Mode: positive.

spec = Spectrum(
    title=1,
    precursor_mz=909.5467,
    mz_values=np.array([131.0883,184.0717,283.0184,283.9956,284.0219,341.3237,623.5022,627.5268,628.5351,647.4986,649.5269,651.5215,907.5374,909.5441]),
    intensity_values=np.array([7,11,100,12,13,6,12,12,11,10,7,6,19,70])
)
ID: Likely the lipid PI 38:4 (C47H83O13P, [M+Na]+). (p = 0.75). Eluted at 651 s.

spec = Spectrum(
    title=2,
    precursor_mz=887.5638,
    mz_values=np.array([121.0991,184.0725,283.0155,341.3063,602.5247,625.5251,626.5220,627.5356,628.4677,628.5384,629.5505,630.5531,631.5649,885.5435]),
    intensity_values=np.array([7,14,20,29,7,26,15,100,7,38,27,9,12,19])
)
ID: Likely the lipid PI 38:4 (C47H83O13P, [M+H]+). (p = 0.75). Eluted at 623 s.
Peaks:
- 631.5649 = C41H75O4+
- 629.5505 = C41H73O4+
- 627.5356 = C41H71O4+
- 341.3063 = C21H41O3+
- 283.0155 = C15H8O4P+

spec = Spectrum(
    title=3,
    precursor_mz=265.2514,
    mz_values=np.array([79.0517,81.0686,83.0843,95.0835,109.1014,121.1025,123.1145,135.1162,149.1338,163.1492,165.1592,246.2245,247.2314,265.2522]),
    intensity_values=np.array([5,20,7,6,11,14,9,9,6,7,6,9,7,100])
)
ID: The ion is C18H33O+. Eluted at 428 s.

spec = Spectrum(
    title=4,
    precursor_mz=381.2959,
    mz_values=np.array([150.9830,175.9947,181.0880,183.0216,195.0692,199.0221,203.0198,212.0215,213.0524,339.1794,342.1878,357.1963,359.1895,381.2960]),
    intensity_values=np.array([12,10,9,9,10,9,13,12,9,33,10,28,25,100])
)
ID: The ion is C21H42NaO4+. This ion alone may not settle the call. Much of the strong signal is not assigned to this ion. Eluted at 488 s.

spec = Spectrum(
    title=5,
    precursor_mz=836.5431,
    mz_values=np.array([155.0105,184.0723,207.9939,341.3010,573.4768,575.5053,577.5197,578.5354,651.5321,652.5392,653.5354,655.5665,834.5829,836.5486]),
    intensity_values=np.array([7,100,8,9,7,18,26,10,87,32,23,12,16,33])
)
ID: C46H79NO10P+; most likely C46H78NO10P as [M+H]+. No structure assigned. Likely class: Glycerophospholipids. (p = 0.97). Eluted at 522 s.
Peaks:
- 836.5486 = C46H79NO10P+ precursor
- 655.5665 = C43H75O4+
- 577.5197 = C37H69O4+
- 184.0723 = C5H15NO4P+
- 155.0105 = C3H8O5P+

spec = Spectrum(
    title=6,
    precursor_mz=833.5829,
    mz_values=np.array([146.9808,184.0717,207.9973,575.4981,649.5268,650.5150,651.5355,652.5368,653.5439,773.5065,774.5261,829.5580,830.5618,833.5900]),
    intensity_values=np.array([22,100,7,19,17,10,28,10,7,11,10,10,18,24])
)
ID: A weak lead: PC 40:7, C48H82NO8P, [M+H]+. What was isolated is the M+1 isotope of that ion. (p = 0.59). Eluted at 727 s.

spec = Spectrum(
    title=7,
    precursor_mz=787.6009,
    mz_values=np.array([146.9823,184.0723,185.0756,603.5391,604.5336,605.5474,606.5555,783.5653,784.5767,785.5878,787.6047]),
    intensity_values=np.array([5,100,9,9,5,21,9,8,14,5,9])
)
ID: The ion is C44H85NO8P+. Likely class: Glycerophospholipids. What was isolated is the M+1 isotope of that ion. (p = 0.90). Eluted at 725 s.

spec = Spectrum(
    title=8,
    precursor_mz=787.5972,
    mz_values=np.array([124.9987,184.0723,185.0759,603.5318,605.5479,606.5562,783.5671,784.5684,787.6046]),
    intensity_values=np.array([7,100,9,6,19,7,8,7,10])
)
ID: Best ion formula, uncertain: C44H85NO8P+. What was isolated is the M+1 isotope of that ion. (p = 0.67). Eluted at 459 s.

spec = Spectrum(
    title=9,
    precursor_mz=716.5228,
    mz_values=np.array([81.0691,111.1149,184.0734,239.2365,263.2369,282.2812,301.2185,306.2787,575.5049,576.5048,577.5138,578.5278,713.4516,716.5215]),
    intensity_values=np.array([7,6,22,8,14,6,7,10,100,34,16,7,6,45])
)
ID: The ion is C39H75NO8P+. Likely class: Glycerophospholipids. This scan alone may not settle the call. (p = 0.95). Eluted at 705 s.
Peaks:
- 716.5215 = C39H75NO8P+ precursor
- 575.5049 = C37H67O4+
- 306.2787 = C20H36NO+
- 263.2369 = C18H31O+
- 239.2365 = C16H31O+
- 184.0734 = C5H15NO4P+
- 81.0691 = C6H9+

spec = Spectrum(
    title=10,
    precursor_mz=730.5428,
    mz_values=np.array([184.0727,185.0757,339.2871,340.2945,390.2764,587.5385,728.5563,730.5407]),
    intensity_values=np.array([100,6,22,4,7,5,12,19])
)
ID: Best ion formula, uncertain: C40H77NO8P+. This scan alone may not settle the call. (p = 0.82). Eluted at 654 s.
Peaks:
- 730.5407 = C40H77NO8P+ precursor
- 587.5385 = C39H71O3+
- 339.2871 = C21H39O3+
- 184.0727 = C5H15NO4P+

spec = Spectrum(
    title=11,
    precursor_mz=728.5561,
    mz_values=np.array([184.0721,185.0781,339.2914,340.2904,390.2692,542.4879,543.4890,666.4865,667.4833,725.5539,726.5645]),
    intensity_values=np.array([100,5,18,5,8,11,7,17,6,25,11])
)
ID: C41H79NO7P+; most likely C41H78NO7P as [M+H]+. No structure assigned. Likely class: Glycerophospholipids. (p = 0.80). Eluted at 633 s.
Peaks:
- 666.4865 = C38H69NO6P+
- 184.0721 = C5H15NO4P+

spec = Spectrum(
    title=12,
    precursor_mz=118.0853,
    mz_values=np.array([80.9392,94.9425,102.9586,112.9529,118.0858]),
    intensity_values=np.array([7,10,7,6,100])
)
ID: Best ion formula, uncertain: C5H12NO2+. Eluted at 713 s.

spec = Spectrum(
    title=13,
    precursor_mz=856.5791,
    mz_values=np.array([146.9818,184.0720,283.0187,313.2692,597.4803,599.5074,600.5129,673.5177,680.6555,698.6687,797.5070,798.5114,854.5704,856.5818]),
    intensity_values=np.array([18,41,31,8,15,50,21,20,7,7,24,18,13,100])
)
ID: Best ion formula, uncertain: C48H84NNaO8P+. (p = 0.58). Eluted at 637 s.
Peaks:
- 856.5818 = C48H84NNaO8P+ precursor
- 797.5070 = C45H75NaO8P+
- 146.9818 = C2H5NaO4P+

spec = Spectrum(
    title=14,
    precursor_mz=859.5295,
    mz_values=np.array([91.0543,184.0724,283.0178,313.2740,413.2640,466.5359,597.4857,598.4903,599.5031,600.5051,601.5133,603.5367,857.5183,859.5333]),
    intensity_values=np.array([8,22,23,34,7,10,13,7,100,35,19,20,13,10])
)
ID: C45H80O13P+; most likely C45H79O13P as [M+H]+. No structure assigned. Likely class: Glycerophospholipids. (p = 0.75). Eluted at 577 s.
Peaks:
- 859.5333 = C45H80O13P+ precursor
- 603.5367 = C39H71O4+
- 599.5031 = C39H67O4+
- 413.2640 = C19H42O7P+
- 313.2740 = C19H37O3+
- 91.0543 = C7H7+

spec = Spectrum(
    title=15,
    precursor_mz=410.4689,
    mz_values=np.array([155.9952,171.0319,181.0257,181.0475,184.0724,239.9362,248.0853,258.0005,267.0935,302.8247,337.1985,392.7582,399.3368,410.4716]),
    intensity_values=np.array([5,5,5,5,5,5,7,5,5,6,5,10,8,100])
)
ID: No formula scored well. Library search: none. Eluted at 595 s.

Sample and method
Species: Mus musculus
MS platform: maXis
Dataset: CalTech murine model autism study
Accession: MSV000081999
